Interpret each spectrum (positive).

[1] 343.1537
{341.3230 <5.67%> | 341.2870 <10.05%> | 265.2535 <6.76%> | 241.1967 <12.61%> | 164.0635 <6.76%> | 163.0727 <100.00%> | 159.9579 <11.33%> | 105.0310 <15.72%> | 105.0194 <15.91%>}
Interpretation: Composition C20H23O5+; not identified further. This scan alone may not settle the call. Some main peaks are unassigned, so the spectrum may be mixed. It comes off at 8.3 min.

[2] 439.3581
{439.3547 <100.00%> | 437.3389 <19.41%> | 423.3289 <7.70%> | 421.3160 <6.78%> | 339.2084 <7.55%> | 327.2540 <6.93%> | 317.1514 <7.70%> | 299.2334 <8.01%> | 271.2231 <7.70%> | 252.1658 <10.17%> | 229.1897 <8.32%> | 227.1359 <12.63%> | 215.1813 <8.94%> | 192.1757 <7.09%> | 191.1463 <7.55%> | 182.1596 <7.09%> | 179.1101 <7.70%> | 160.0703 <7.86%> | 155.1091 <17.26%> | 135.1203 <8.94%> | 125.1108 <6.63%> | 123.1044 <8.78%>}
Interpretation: Best ion formula, uncertain: C30H47O2+. This scan alone may not settle the call. It comes off at 8.3 min.

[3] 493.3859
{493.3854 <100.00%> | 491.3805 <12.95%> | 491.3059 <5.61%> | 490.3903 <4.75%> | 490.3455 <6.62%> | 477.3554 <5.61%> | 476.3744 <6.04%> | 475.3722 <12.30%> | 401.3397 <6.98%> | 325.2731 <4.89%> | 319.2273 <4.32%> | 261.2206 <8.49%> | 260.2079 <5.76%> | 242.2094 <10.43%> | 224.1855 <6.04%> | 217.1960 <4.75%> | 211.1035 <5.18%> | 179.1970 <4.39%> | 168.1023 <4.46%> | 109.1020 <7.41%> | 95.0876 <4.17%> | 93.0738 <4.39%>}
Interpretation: Best ion formula, uncertain: C30H53O5+. This ion alone may not settle the call. It comes off at 8.3 min.

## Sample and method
Species: Homo sapiens
Instrument: maXis
Study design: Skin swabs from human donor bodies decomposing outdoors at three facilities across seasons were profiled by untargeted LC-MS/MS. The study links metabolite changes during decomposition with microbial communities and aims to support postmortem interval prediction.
Treatment: decomposition of donor body outdoors
Clinical group: deceased
Extract: 80% methanol
Method: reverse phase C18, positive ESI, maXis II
Material: skin swab
Dataset: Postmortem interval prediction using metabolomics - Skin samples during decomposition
